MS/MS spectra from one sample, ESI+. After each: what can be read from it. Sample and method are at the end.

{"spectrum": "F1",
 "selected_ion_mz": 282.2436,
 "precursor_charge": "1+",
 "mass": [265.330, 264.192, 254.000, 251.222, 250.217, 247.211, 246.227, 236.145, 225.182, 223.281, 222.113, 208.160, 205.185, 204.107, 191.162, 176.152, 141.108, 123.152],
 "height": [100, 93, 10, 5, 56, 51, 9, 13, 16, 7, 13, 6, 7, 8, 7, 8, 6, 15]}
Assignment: Ion formula probably C17H32NO2+. Some main peaks are unassigned, so the spectrum may be mixed. Observed at 3.0 min.

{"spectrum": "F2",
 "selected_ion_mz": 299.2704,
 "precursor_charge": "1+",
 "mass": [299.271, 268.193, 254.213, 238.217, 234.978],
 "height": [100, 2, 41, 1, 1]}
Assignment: Ion formula probably C17H35N2O2+. Observed at 3.0 min.
Fragment ions: 299.271 C17H35N2O2+ precursor | 254.213 C15H28NO2+ (loss of C2H7N)

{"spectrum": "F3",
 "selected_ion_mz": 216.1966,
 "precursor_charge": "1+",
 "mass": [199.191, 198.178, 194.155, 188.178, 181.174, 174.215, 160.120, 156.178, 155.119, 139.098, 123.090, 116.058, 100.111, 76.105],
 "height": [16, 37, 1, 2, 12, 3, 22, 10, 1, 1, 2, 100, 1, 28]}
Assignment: Ion formula C12H26NO2+; adduct and structure open. This scan alone may not settle the call. Some main peaks are unassigned, so the spectrum may be mixed. Observed at 3.1 min.

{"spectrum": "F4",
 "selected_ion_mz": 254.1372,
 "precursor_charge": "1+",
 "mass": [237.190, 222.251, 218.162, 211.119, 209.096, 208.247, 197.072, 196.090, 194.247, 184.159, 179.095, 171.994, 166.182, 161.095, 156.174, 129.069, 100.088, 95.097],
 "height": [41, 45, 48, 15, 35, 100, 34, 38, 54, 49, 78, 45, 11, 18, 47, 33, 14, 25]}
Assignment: Ion formula probably C11H21NNaO4+. Another ion of the same compound would help confirm this. Some main peaks are unassigned, so the spectrum may be mixed. Observed at 3.1 min.

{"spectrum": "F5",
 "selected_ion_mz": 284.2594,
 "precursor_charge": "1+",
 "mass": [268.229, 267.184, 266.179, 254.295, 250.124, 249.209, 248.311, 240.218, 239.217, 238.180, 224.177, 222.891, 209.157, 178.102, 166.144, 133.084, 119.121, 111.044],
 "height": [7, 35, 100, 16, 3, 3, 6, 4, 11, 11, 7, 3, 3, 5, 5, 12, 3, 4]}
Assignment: Ion formula probably C17H34NO2+. Some main peaks are unassigned, so the spectrum may be mixed. Observed at 3.2 min.

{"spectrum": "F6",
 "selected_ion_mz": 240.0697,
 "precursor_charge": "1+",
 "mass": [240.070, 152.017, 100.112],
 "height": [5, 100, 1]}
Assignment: Ion formula probably C11H14NO3S+. Observed at 3.2 min.
Fragment ions: 240.070 C11H14NO3S+ precursor | 152.017 C7H6NOS+ (loss of C4H8O2)

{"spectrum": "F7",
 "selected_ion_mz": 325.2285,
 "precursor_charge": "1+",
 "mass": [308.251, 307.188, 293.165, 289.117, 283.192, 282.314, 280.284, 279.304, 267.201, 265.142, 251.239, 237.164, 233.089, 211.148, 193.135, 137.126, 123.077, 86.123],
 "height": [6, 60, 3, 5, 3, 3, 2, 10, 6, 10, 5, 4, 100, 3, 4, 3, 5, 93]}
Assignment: Ion formula C21H29N2O+; adduct and structure open. This scan alone may not settle the call. Some main peaks are unassigned, so the spectrum may be mixed. Observed at 3.2 min.

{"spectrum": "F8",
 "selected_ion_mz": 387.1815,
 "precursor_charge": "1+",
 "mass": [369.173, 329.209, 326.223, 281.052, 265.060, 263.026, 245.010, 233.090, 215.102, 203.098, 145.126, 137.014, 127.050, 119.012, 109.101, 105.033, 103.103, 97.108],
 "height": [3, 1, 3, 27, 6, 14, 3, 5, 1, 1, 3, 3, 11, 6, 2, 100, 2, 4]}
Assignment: Likely formula C22H26O6 ([M+H]+, ion C22H27O6+). Observed at 3.3 min.
Possible structures for C22H26O6 [M+H]+ (probability): CC(C)(CCC(C)(C)OOC(=O)c1ccccc1)OOC(=O)c1ccccc1, p=39% | something else, p=61%
Fragment ions: 105.033 C7H5O+

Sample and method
Source: Homo sapiens
MS platform: LTQ Orbitrap Velos
Study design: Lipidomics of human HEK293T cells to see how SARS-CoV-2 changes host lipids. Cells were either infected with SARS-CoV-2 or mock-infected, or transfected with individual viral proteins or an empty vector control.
Sample: strain: HEK293T-ACE2; time: 24 h; material: cells; treatment: SARS-CoV-2 infection (USA-WA1/2020)
Project: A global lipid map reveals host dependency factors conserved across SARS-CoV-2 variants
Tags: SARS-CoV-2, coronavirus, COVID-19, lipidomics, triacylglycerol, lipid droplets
